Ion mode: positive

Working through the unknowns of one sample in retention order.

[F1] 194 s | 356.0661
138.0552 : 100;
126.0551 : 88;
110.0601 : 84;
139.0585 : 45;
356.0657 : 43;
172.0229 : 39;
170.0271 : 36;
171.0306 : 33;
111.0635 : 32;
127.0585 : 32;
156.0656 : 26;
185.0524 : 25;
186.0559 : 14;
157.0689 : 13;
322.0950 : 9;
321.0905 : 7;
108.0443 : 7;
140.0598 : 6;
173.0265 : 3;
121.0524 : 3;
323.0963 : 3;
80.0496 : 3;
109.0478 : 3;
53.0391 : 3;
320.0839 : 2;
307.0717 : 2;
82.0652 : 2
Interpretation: Low-mass fragments fit 156.0656 C7H10NO3+, 138.0552 C7H8NO2+, 126.0551 C6H8NO2+, 110.0601 C6H8NO+, 108.0443 C6H6NO+. No formula scored well. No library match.

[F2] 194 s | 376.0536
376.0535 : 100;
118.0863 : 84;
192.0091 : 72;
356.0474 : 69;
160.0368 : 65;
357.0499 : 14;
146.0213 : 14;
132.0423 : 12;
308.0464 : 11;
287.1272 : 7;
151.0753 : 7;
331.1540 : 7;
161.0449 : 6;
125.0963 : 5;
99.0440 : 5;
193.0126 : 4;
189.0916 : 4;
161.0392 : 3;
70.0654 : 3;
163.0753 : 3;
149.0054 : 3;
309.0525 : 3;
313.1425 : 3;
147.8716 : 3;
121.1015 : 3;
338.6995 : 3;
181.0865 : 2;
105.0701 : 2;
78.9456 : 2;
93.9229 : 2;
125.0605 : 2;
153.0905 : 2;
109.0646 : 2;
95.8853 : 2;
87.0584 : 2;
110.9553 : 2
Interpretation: The ion is C15H13F2N3NaO3S+. Likely class: Benzimidazoles. Confidence 0.93.
Annotated peaks: 376.0535: C15H13F2N3NaO3S+ (precursor); 356.0474: C15H12FN3NaO3S+ loss of HF; 308.0464: C14H11N3NaO2S+ loss of CH2F2O; 189.0916: C12H13O2+; 160.0368: C7H7NNaO2+; 151.0753: C9H11O2+; 146.0213: C6H5NNaO2+; 99.0440: C5H7O2+; 70.0654: C4H8N+

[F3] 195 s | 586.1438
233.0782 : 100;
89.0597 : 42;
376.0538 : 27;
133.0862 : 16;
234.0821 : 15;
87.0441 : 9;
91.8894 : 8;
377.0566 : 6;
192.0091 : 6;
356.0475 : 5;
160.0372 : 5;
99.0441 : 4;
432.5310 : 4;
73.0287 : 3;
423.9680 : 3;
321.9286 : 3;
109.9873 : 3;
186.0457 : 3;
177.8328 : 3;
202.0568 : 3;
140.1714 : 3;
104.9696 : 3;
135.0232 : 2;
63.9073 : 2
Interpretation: Low-mass fragments fit 133.0862 C6H13O3+, 89.0597 C4H9O2+, 87.0441 C4H7O2+. No formula scored well. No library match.

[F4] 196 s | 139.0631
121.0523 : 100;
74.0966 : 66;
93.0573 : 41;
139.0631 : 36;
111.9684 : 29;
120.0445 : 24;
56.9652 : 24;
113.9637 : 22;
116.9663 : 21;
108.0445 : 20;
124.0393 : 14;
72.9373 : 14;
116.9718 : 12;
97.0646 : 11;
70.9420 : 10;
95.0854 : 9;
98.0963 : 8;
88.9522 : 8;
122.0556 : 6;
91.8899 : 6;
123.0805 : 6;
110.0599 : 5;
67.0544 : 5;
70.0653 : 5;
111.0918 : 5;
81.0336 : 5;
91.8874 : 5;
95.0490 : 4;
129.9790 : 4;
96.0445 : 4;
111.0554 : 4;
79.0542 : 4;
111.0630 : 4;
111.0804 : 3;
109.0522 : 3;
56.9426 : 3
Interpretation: Neutral losses: H2O to 121.0523, CH2O2 to 93.0573. Low-mass fragments fit 124.0393 C6H6NO2+, 110.0599 C6H8NO+, 108.0445 C6H6NO+, 97.0646 C6H9O+, 74.0966 C4H12N+, 70.0653 C4H8N+, 67.0544 C5H7+. No formula scored well. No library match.

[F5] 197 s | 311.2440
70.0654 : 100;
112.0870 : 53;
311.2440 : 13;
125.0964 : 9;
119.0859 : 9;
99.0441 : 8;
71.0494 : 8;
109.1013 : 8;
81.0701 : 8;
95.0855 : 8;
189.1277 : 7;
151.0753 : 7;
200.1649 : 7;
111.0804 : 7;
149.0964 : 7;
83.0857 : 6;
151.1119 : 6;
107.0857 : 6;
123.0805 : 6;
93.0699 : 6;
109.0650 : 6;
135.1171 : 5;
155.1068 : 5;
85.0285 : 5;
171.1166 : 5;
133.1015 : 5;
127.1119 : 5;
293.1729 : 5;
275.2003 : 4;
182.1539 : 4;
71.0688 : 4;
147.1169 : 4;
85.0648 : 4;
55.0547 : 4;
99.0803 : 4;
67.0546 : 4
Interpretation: Formula candidates: C16H31N4O2+ (score 0.56, explains 100%). If C16H31N4O2+: main product ions: 200.1649 C11H22NO2+, 189.1277 C13H17O+, 182.1539 C11H20NO+, 171.1166 C13H15+, 155.1068 C9H15O2+, 151.1119 C10H15O+, 151.0753 C9H11O2+, 149.0964 C10H13O+, 147.1169 C11H15+, 135.1171 C10H15+, 133.1015 C10H13+, 127.1119 C8H15O+, 125.0964 C8H13O+, 123.0805 C8H11O+, 119.0859 C9H11+, 112.0870 C5H10N3+, 111.0804 C7H11O+, 109.1013 C8H13+, 109.0650 C7H9O+, 107.0857 C8H11+, 99.0441 C5H7O2+, 95.0855 C7H11+, 93.0699 C7H9+, 85.0285 C4H5O2+, 83.0857 C6H11+, 81.0701 C6H9+, 71.0494 C4H7O+, 70.0654 C4H8N+. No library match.

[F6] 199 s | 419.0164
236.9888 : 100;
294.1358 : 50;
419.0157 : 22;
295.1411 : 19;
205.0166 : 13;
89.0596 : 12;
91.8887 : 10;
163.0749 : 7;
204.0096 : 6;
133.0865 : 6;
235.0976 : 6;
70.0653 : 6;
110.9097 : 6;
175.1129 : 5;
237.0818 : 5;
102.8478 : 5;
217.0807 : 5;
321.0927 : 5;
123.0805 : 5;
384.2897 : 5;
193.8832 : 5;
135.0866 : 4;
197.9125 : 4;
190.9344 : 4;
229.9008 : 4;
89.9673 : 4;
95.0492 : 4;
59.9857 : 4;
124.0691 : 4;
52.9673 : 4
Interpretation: Low-mass fragments fit 89.0596 C4H9O2+, 70.0653 C4H8N+. No formula scored well. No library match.

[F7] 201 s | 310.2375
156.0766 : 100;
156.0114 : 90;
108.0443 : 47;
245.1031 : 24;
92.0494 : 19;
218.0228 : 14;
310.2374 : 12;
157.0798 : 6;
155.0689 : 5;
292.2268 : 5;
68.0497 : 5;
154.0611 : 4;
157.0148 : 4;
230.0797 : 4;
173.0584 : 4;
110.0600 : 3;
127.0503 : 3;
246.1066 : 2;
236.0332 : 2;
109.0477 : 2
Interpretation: Ion formula probably C18H32NO3+. This ion alone may not settle the call.

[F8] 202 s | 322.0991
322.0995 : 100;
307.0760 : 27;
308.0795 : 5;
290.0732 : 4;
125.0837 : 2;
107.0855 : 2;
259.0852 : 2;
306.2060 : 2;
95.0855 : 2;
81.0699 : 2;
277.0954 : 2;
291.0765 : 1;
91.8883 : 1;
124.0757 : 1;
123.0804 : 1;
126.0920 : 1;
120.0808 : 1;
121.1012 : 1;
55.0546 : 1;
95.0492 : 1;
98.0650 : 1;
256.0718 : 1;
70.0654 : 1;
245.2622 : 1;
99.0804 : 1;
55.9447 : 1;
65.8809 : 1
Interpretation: Ion formula probably C20H17ClNO+. Confidence 0.56.
Annotated peaks: 322.0995: C20H17ClNO+ (precursor); 307.0760: C19H14ClNO+•; 290.0732: C19H13ClN+ loss of CH4O; 124.0757: C7H10NO+; 123.0804: C8H11O+; 120.0808: C8H10N+; 107.0855: C8H11+; 95.0855: C7H11+; 95.0492: C6H7O+; 81.0699: C6H9+; 55.0546: C4H7+

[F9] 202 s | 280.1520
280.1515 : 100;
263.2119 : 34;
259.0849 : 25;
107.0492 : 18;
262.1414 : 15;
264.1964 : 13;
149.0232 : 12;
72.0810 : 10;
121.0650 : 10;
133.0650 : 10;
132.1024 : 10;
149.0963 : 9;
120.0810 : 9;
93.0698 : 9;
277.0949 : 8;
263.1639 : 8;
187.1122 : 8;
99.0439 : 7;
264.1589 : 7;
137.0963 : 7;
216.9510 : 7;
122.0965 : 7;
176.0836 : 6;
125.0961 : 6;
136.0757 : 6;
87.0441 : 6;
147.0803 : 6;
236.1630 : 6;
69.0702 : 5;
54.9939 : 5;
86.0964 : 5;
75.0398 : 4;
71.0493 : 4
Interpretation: Likely formula C13H23NO4 ([M+Na]+, ion C13H23NNaO4+). This ion alone may not settle the call. Confidence 0.83.
Annotated peaks: 280.1515: C13H23NNaO4+ (precursor); 262.1414: C13H21NNaO3+ loss of H2O; 236.1630: C12H23NNaO2+ loss of CO2; 187.1122: C13H15O+ loss of H8NNaO3; 176.0836: C11H12O2+•; 149.0963: C10H13O+; 147.0803: C10H11O+; 137.0963: C9H13O+; 136.0757: C8H10NO+; 133.0650: C9H9O+; 132.1024: C6H14NO2+; 125.0961: C8H13O+; 122.0965: C8H12N+; 121.0650: C8H9O+; 120.0810: C8H10N+; 107.0492: C7H7O+; 99.0439: C5H7O2+; 93.0698: C7H9+; 87.0441: C4H7O2+; 86.0964: C5H12N+; 72.0810: C4H10N+; 71.0493: C4H7O+; 69.0702: C5H9+

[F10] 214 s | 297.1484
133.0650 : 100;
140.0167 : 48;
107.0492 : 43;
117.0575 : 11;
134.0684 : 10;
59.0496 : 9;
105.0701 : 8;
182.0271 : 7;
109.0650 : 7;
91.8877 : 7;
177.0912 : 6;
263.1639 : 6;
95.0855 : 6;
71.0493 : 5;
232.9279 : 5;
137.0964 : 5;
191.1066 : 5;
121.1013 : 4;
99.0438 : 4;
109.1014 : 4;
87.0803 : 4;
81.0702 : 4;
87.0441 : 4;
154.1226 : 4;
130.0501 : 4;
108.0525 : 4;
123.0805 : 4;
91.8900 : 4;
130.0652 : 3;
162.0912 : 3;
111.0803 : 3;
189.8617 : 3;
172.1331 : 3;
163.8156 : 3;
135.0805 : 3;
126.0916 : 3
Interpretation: Likely formula C19H20O3 ([M+H]+, ion C19H21O3+). Confidence 0.73.
Annotated peaks: 191.1066: C12H15O2+; 177.0912: C11H13O2+; 137.0964: C9H13O+; 133.0650: C9H9O+; 121.1013: C9H13+; 109.1014: C8H13+; 109.0650: C7H9O+; 107.0492: C7H7O+; 105.0701: C8H9+; 99.0438: C5H7O2+; 95.0855: C7H11+; 87.0803: C5H11O+; 81.0702: C6H9+; 71.0493: C4H7O+; 59.0496: C3H7O+

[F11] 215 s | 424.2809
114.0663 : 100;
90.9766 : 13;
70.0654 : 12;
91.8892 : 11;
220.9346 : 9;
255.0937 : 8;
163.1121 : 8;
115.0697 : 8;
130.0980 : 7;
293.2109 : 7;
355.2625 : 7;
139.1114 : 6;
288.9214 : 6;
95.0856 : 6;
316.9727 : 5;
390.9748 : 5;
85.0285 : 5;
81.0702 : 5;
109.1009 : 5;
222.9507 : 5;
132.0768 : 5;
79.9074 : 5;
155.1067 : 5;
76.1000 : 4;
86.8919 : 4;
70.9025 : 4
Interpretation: Low-mass fragments fit 163.1121 C11H15O+, 139.1114 C9H15O+, 130.0980 C5H12N3O+, 114.0663 C4H8N3O+, 95.0856 C7H11+, 85.0285 C4H5O2+, 81.0702 C6H9+, 70.0654 C4H8N+. Formula candidates: C22H38N3O5+ (score 0.25, explains 59%). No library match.

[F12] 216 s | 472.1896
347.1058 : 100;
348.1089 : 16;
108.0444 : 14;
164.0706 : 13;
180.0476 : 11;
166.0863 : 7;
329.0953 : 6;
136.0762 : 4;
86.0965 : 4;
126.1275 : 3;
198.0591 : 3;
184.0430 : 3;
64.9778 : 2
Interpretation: Low-mass fragments fit 166.0863 C9H12NO2+, 108.0444 C6H6NO+. No formula scored well. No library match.

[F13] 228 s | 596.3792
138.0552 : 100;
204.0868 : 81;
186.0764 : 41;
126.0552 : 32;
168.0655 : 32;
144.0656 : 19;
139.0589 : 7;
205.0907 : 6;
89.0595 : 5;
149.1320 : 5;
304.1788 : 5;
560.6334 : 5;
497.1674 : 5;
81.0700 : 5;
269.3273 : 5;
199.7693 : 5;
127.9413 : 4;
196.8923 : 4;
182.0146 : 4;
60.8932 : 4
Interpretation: [M+H]+ of C32H53NO9; a weak lead is CC(=O)NC1C(OC2CC3C4CCC(C(C)CCC(=O)O)C4(C)CCC3C3(C)CCC(O)CC23)OC(CO)C(O)C1O or something close to it. Likely class: Steroids and steroid derivatives. Confidence 0.52.
Ranked candidates for C32H53NO9 [M+H]+: CC(=O)NC1C(OC2CC3C4CCC(C(C)CCC(=O)O)C4(C)CCC3C3(C)CCC(O)CC23)OC(CO)C(O)C1O, p=11%; CC(=O)NC1C(OC2CCC3(C)C(C2)CC(O)C2C3CCC3(C)C(C(C)CCC(=O)O)CCC23)OC(CO)C(O)C1O, p=8%; CC(=O)NC1C(OC2CC3CC(O)CCC3(C)C3CCC4(C)C(C(C)CCC(=O)O)CCC4C23)OC(CO)C(O)C1O, p=5%; CC(=O)NC1C(OC2CCC3(C)C(CCC4C3CC(O)C3(C)C(C(C)CCC(=O)O)CCC43)C2)OC(CO)C(O)C1O, p=5%; CC(=O)NC1C(OC2CCC3(C)C(C2)C(O)CC2C4CCC(C(C)CCC(=O)O)C4(C)CCC23)OC(CO)C(O)C1O, p=4%; something else, p=67%
Annotated peaks: 204.0868: C8H14NO5+; 186.0764: C8H12NO4+; 168.0655: C8H10NO3+; 149.1320: C11H17+; 144.0656: C6H10NO3+; 138.0552: C7H8NO2+; 126.0552: C6H8NO2+; 81.0700: C6H9+

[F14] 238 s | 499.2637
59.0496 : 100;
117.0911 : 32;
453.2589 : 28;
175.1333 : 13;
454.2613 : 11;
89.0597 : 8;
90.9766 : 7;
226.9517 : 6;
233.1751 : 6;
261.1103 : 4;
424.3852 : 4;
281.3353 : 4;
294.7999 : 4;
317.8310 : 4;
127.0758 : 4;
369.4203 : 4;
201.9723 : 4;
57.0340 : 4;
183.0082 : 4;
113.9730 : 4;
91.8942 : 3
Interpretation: Neutral losses: CH2O2 to 453.2589. Low-mass fragments fit 117.0911 C6H13O2+, 89.0597 C4H9O2+, 59.0496 C3H7O+. Formula candidates: C24H39N2O9+ (score 0.34, explains 59%). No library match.

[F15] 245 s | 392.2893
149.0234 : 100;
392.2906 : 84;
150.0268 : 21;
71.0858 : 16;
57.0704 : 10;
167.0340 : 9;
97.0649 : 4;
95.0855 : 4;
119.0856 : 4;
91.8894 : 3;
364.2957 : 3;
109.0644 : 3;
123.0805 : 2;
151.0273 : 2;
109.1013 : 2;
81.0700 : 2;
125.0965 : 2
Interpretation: Low-mass fragments fit 71.0858 C5H11+, 57.0704 C4H9+. No formula scored well. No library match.

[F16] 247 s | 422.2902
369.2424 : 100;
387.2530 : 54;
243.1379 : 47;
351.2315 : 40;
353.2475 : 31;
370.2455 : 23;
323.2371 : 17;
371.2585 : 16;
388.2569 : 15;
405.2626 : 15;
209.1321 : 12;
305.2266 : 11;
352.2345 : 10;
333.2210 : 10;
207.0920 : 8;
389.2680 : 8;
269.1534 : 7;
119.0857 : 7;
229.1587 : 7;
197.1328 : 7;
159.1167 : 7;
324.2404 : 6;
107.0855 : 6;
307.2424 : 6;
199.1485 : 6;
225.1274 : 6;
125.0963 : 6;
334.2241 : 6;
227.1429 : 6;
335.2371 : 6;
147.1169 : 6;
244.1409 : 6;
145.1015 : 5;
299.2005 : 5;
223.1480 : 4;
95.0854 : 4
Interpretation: [M+NH4]+ of C24H36O5; a weak lead is 3a-7,12-diketo-cholanic-acid, CC(CCC(=O)O)C1CCC2C3C(=O)CC4CC(O)CCC4(C)C3CC(=O)C12C or something close to it. Likely class: Steroids and steroid derivatives. Confidence 0.67.
Ranked candidates for C24H36O5 [M+NH4]+: 3a-7,12-diketo-cholanic-acid, CC(CCC(=O)O)C1CCC2C3C(=O)CC4CC(O)CCC4(C)C3CC(=O)C12C, p=44%; something else, p=56%
Annotated peaks: 405.2626: C24H37O5+ loss of NH3; 387.2530: C24H35O4+ loss of H2O + NH3; 369.2424: C24H33O3+ loss of 2 H2O + NH3; 351.2315: C24H31O2+ loss of H9NO3; 333.2210: C24H29O+ loss of H11NO4; 323.2371: C23H31O+ loss of CH9NO4; 307.2424: C23H31+; 305.2266: C23H29+; 229.1587: C16H21O+; 227.1429: C16H19O+; 225.1274: C16H17O+; 223.1480: C17H19+; 209.1321: C16H17+; 199.1485: C15H19+; 197.1328: C15H17+; 159.1167: C12H15+; 147.1169: C11H15+; 145.1015: C11H13+; 125.0963: C8H13O+; 119.0857: C9H11+; 107.0855: C8H11+; 95.0854: C7H11+
